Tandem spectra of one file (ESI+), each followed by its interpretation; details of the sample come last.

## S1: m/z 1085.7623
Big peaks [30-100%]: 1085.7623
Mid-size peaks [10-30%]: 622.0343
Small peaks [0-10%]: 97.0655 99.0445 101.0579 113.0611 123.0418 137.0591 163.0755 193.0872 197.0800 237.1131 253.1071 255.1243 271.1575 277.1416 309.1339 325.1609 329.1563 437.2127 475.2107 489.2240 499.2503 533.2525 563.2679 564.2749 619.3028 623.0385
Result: Fragments with one fitting formula: 99.0445 C5H7O2+, 97.0655 C6H9O+. No formula scored well. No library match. Elutes at 574 s.

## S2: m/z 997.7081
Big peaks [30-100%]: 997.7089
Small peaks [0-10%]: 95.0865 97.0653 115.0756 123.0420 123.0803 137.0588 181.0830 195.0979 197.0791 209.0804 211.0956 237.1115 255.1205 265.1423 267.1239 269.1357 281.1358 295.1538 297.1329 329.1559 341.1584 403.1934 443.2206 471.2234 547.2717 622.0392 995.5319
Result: Fragments with one fitting formula: 115.0756 C6H11O2+, 97.0653 C6H9O+. No formula scored well. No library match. Elutes at 574 s.

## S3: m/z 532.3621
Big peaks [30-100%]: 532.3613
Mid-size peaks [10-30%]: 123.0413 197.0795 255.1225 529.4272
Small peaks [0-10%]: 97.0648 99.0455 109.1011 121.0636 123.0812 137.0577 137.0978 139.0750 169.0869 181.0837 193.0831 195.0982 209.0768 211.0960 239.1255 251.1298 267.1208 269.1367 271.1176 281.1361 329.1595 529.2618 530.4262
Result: Fragments with one fitting formula: 109.1011 C8H13+, 97.0648 C6H9O+. No formula scored well. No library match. Elutes at 574 s.

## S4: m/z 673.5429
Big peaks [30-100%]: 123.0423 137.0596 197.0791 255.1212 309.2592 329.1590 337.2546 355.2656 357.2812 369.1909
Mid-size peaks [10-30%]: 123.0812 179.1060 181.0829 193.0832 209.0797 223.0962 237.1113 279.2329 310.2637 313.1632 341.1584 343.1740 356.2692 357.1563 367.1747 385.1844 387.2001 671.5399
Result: Ion formula probably C42H73O6+. Another ion of the same compound would help confirm this. Elutes at 599 s.

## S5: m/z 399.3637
Big peaks [30-100%]: 97.0643 [C6H9O+] 109.0649 [C7H9O+] 123.0805 399.3633 [C28H47O+ precursor]
Mid-size peaks [10-30%]: 95.0857 [C7H11+] 99.0430 109.1007 [C8H13+] 110.0684 111.0800 [C7H11O+] 119.0855 [C9H11+] 121.1023 123.0412 123.1159 [C9H15+] 124.0865 137.0963 [C9H13O+] 147.1168 [C11H15+] 149.1326 [C11H17+] 153.0913 159.1180 161.1326 [C12H17+] 163.1124 165.0918 169.0856 173.1334 209.0795 241.1928 255.2096 [C19H27+ (loss of C9H20O)] 381.3546
Result: Tentatively campest-4-en-3-one, CC(C)C(C)CCC(C)C1CCC2C3CCC4=CC(=O)CCC4(C)C3CCC12C (C28H46O, [M+H]+). Likely class: Steroids and steroid derivatives. Elutes at 653 s.
Ranked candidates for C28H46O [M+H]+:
campest-4-en-3-one, CC(C)C(C)CCC(C)C1CCC2C3CCC4=CC(=O)CCC4(C)C3CCC12C (0.62)
CCC(C)CCCC(C)C1CCC2C3CCC4=CC(=O)CCC4(C)C3CCC12C (0.03)
none of these (0.35)

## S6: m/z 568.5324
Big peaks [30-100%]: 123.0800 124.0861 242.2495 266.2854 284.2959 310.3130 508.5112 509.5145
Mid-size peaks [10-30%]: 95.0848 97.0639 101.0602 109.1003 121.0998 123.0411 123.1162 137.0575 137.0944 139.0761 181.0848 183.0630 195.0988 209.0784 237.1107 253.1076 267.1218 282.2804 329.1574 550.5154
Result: Ion formula probably C35H70NO4+. This scan alone may not settle the call. Elutes at 684 s.

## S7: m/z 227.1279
Big peaks [30-100%]: 111.0435 [C6H7O2+ (loss of C6H12O2)] 123.0804
Mid-size peaks [10-30%]: 67.0522 79.0539 [C6H7+ (loss of C6H12O4)] 81.0703 [C6H9+ (loss of C6H10O4)] 91.0534 [C7H7+ (loss of C5H12O4)] 95.0833 97.0636 [C6H9O+ (loss of C6H10O3)] 105.0445 105.0683 107.0861 [C8H11+ (loss of C4H8O4)] 109.0633 109.1009 [C8H13+ (loss of C4H6O4)] 113.0597 [C6H9O2+ (loss of C6H10O2)] 116.9717 119.0854 [C9H11+ (loss of C3H8O4)] 121.0998 125.0602 [C7H9O2+ (loss of C5H10O2)] 137.0966 [C9H13O+ (loss of C3H6O3)] 148.0876 [C10H12O+•] 165.0900 [C10H13O2+ (loss of C2H6O2)]
Small peaks [0-10%]: 85.0288 [C4H5O2+ (loss of C8H14O2)] 103.0532 [C8H7+ (loss of C4H12O4)] 107.0498 [C7H7O+ (loss of C5H12O3)] 124.0843 125.0986 133.0994 149.0974
Result: Ion formula probably C12H19O4+. This spectrum alone may not be enough to confirm it. Elutes at 685 s.

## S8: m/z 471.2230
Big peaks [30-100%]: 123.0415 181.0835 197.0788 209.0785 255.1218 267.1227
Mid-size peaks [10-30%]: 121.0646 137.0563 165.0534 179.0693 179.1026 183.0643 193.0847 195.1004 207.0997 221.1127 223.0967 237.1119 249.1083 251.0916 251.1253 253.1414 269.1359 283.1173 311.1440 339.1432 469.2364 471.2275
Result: Fragments with one fitting formula: 121.0646 C8H9O+. No formula scored well. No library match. Elutes at 763 s.

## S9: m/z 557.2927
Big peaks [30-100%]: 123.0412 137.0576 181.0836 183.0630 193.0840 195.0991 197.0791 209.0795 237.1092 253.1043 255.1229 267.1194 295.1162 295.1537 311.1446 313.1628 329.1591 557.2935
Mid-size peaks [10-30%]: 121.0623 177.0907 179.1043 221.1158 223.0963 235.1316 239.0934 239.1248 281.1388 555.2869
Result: Formula candidates: C26H46NaO11+ (score 0.11, explains 95%). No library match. Elutes at 765 s.

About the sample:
Source given for the study: Homo sapiens
Instrument: maXis
Sample: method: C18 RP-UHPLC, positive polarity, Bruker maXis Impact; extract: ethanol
Title: CIAO C18-LC-MS/MS Positive Polarity
